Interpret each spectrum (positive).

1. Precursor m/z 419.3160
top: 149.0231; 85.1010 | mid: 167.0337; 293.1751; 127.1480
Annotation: Likely Diisononyl phthalate, CC(C)CCCCCCOC(=O)c1ccccc1C(=O)OCCCCCCC(C)C or a close isomer (C26H42O4, [M+H]+). Class: Benzene and substituted derivatives. RT 3.5 min.
Possible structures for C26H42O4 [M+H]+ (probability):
  Diisononyl phthalate, CC(C)CCCCCCOC(=O)c1ccccc1C(=O)OCCCCCCC(C)C 0.36
  Bis(3,5,5-trimethylhexyl) phthalate, CC(CCOC(=O)c1ccccc1C(=O)OCCC(C)CC(C)(C)C)CC(C)(C)C 0.08
  not listed 0.56
Assigned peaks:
  85.1010 C6H13+
  127.1480 C9H19+
  149.0231 C8H5O3+
  167.0337 C8H7O4+
  293.1751 C17H25O4+

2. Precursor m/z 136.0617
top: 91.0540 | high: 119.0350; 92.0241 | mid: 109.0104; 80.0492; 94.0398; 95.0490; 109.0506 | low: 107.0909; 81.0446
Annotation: Composition C5H6N5+; not identified further. Some main peaks are unassigned, so the spectrum may be mixed. RT 3.7 min.

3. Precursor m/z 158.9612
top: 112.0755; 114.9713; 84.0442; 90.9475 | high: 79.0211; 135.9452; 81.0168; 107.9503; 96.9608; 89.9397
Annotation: Probably not a sample metabolite as such: iron adduct ion, FeC3H5NO3+. RT 3.7 min.

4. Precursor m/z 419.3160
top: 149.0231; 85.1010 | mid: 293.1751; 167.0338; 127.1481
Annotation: Ion C26H43O4+, likely [M+H]+ of C26H42O4; structure open. RT 3.9 min.
Possible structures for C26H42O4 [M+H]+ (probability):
  Diisononyl phthalate, CC(C)CCCCCCOC(=O)c1ccccc1C(=O)OCCCCCCC(C)C 0.30
  Bis(3,5,5-trimethylhexyl) phthalate, CC(CCOC(=O)c1ccccc1C(=O)OCCC(C)CC(C)(C)C)CC(C)(C)C 0.06
  Dinonyl phthalate, CCCCCCCCCOC(=O)c1ccccc1C(=O)OCCCCCCCCC 0.05
  not listed 0.59
Assigned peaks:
  85.1010 C6H13+
  127.1481 C9H19+
  149.0231 C8H5O3+
  167.0338 C8H7O4+
  293.1751 C17H25O4+

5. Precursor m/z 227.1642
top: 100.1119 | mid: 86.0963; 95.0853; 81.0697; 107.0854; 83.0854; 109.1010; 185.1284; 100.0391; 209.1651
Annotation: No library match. Formula: undetermined. Small ions: 109.1010 C8H13+, 107.0854 C8H11+, 95.0853 C7H11+, 83.0854 C6H11+, 81.0697 C6H9+. RT 3.9 min.

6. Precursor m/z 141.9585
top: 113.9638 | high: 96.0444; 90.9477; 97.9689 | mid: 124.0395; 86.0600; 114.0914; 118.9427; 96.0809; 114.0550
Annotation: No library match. Formula: undetermined. Mass differences fit CO to 113.9638, CO2 to 97.9689. RT 4.1 min.

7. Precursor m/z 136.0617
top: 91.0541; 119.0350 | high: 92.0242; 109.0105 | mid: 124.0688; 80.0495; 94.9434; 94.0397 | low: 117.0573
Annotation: Composition C5H6N5+; not identified further. Some main peaks are unassigned, so the spectrum may be mixed. RT 4.2 min.

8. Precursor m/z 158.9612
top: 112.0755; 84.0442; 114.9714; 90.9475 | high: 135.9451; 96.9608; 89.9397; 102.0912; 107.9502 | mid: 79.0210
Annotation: Probably not a sample metabolite as such: iron adduct ion, FeC3H5NO3+. RT 4.3 min.

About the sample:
Instrument: Orbitrap Fusion
Sample metadata: material: globomycin standard; method: positive mode, Orbitrap Fusion; run type: standard
Title: Globomycin standard mass spectrums positive and negative mode MS and MS/MS
